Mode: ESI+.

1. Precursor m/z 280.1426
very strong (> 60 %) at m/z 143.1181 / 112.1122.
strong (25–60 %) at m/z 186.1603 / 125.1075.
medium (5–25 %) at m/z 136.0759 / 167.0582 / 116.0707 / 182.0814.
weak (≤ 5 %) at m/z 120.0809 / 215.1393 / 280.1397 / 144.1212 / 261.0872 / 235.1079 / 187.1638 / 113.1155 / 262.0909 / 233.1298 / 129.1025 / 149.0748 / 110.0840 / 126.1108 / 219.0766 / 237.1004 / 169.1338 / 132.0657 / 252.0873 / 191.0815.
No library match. Tentative formulas, best first: C11H23ClN3O3+ (score 0.15, explains 85%). Low-mass fragments fit 143.1181 C7H15N2O+, 136.0759 C8H10NO+, 125.1075 C7H13N2+, 116.0707 C5H10NO2+, 112.1122 C7H14N+. tR 37 s.

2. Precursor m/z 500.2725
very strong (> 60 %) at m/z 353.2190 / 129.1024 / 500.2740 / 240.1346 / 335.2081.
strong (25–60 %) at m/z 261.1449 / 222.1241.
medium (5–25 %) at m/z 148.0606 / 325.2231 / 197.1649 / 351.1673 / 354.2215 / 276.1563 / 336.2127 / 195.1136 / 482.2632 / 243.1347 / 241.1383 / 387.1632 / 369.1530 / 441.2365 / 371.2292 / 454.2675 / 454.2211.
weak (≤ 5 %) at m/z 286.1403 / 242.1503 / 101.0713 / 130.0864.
Ion C22H38N5O8+, likely [M+H]+ of C22H37N5O8; structure open. Likely class: Polypeptides. tR 76 s.
Annotated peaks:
- m/z 500.2740 precursor
- m/z 454.2675 C21H36N5O6+ (loss of CH2O2)
- m/z 371.2292 C17H31N4O5+
- m/z 353.2190 C17H29N4O4+
- m/z 351.1673 C16H23N4O5+
- m/z 335.2081 C17H27N4O3+
- m/z 286.1403 C12H20N3O5+
- m/z 276.1563 C11H22N3O5+
- m/z 261.1449 C11H21N2O5+
- m/z 243.1347 C11H19N2O4+
- m/z 242.1503 C11H20N3O3+
- m/z 240.1346 C11H18N3O3+
- m/z 222.1241 C11H16N3O2+
- m/z 197.1649 C11H21N2O+
- m/z 195.1136 C10H15N2O2+
- m/z 148.0606 C5H10NO4+
- m/z 129.1024 C6H13N2O+
- m/z 101.0713 C4H9N2O+

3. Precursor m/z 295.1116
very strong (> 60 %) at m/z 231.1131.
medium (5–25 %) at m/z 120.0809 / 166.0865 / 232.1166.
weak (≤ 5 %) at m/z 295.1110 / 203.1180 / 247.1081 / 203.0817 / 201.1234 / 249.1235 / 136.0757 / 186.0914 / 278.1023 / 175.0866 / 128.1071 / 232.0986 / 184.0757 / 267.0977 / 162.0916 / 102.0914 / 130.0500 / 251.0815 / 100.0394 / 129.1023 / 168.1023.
Best ion formula, uncertain: C14H19N2O3S+. tR 104 s.
Annotated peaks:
- m/z 295.1110 precursor
- m/z 231.1131 C13H15N2O2+ (loss of CH4OS)
- m/z 166.0865 C9H12NO2+
- m/z 120.0809 C8H10N+

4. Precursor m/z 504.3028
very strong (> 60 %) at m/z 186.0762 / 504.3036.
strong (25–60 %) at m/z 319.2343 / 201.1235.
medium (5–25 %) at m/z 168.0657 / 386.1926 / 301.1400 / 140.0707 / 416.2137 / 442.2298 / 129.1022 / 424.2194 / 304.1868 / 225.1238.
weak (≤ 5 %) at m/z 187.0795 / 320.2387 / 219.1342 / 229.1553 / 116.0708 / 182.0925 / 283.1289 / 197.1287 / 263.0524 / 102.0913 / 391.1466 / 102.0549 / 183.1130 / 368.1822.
Best ion formula, uncertain: C22H42N5O8+. Another ion of the same compound would help confirm this. tR 112 s.
Annotated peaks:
- m/z 504.3036 precursor
- m/z 442.2298 C19H32N5O7+ (loss of C3H10O)
- m/z 424.2194 C19H30N5O6+ (loss of C3H12O2)
- m/z 416.2137 C17H30N5O7+ (loss of C5H12O)
- m/z 386.1926 C17H28N3O7+
- m/z 319.2343 C14H31N4O4+
- m/z 304.1868 C13H26N3O5+
- m/z 301.1400 C13H21N2O6+
- m/z 225.1238 C11H17N2O3+
- m/z 219.1342 C9H19N2O4+
- m/z 201.1235 C9H17N2O3+
- m/z 186.0762 C8H12NO4+
- m/z 168.0657 C8H10NO3+
- m/z 140.0707 C7H10NO2+
- m/z 129.1022 C6H13N2O+

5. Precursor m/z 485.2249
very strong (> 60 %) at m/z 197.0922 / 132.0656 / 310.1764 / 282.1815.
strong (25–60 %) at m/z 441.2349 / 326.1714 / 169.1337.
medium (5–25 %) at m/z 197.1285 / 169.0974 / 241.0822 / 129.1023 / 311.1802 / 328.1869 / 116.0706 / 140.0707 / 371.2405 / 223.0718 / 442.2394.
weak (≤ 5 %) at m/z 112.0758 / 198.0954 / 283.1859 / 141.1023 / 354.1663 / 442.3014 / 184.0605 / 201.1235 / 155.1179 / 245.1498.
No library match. Tentative formulas, best first: C21H33N4O9+ (score 0.43, explains 89%). Neutral losses: CO2 to 441.2349. Low-mass fragments fit 169.1337 C9H17N2O+, 169.0974 C8H13N2O2+, 140.0707 C7H10NO2+, 132.0656 C5H10NO3+, 129.1023 C6H13N2O+, 116.0706 C5H10NO2+. tR 115 s.

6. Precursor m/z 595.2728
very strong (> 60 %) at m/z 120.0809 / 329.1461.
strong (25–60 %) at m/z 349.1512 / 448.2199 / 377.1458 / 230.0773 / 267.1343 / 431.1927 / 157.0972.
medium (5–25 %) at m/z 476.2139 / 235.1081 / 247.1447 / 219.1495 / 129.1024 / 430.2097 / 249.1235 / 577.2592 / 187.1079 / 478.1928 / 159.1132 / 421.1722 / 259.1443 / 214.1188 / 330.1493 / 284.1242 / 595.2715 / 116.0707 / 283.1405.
Ion C26H39N6O10+, likely [M+H]+ of C26H38N6O10; structure open. tR 117 s.
Annotated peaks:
- m/z 595.2715 precursor
- m/z 478.1928 C21H28N5O8+
- m/z 476.2139 C22H30N5O7+
- m/z 448.2199 C21H30N5O6+
- m/z 430.2097 C21H28N5O5+
- m/z 421.1722 C19H25N4O7+
- m/z 349.1512 C16H21N4O5+
- m/z 329.1461 C13H21N4O6+
- m/z 284.1242 C12H18N3O5+
- m/z 283.1405 C12H19N4O4+
- m/z 267.1343 C13H19N2O4+
- m/z 259.1443 C15H19N2O2+
- m/z 249.1235 C13H17N2O3+
- m/z 247.1447 C14H19N2O2+
- m/z 235.1081 C12H15N2O3+
- m/z 230.0773 C8H12N3O5+
- m/z 219.1495 C13H19N2O+
- m/z 214.1188 C9H16N3O3+
- m/z 187.1079 C8H15N2O3+
- m/z 159.1132 C7H15N2O2+
- m/z 157.0972 C7H13N2O2+
- m/z 129.1024 C6H13N2O+
- m/z 120.0809 C8H10N+
- m/z 116.0707 C5H10NO2+
Chance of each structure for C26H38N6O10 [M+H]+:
- CC(C)C(N)C(=O)NC(CC(=O)O)C(=O)NCC(=O)NCC(=O)NC(Cc1ccccc1)C(=O)NC(C(=O)O)C(C)O (in silico) 0.10
- other 0.90

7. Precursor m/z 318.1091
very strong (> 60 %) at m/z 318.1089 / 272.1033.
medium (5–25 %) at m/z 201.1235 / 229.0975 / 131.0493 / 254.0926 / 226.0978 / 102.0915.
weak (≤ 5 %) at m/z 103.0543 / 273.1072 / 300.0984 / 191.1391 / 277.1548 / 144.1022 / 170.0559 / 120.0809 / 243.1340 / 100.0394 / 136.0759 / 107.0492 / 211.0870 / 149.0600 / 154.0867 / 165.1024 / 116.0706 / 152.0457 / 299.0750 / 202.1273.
Best ion formula, uncertain: C15H16N3O5+. tR 148 s.
Annotated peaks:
- m/z 318.1089 precursor
- m/z 300.0984 C15H14N3O4+ (loss of H2O)
- m/z 272.1033 C14H14N3O3+ (loss of CH2O2)
- m/z 254.0926 C14H12N3O2+ (loss of CH2O2 + H2O)
- m/z 229.0975 C13H13N2O2+ (loss of C2H3NO3)
- m/z 226.0978 C13H12N3O+ (loss of C2H4O4)
- m/z 131.0493 C9H7O+
- m/z 103.0543 C8H7+

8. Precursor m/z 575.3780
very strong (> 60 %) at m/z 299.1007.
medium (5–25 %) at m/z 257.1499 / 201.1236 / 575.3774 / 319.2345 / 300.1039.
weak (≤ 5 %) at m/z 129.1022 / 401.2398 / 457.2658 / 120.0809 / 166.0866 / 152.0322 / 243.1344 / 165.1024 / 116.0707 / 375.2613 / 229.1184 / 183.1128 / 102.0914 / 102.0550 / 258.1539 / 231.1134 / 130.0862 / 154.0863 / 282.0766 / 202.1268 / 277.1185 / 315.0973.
Ion C26H51N6O8+, likely [M+H]+ of C26H50N6O8; structure open. A better scan would help confirm this. tR 152 s.
Annotated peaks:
- m/z 575.3774 precursor
- m/z 319.2345 C14H31N4O4+
- m/z 257.1499 C12H21N2O4+
- m/z 201.1236 C9H17N2O3+
Chance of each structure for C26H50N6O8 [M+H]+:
- CCC(=O)N(O)CCCCCNC(=O)CCC(=O)N(O)CCCCCNC(=O)CCC(=O)N(O)CCCCCN 0.35
- CC(=O)N(O)CCCCCCNC(=O)CCC(=O)N(O)CCCCCNC(=O)CCC(=O)N(O)CCCCCN (in silico) 0.03
- other 0.62

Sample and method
Organism: Streptomyces sp. BK022
MS platform: Q Exactive
Run details: extract: methanol-water (1:1); medium: R2A; material: culture supernatant; method: C18 reverse phase, positive mode, Q Exactive; strain: Streptomyces sp. BK022
Dataset: Populus trees 153 microbial isolates
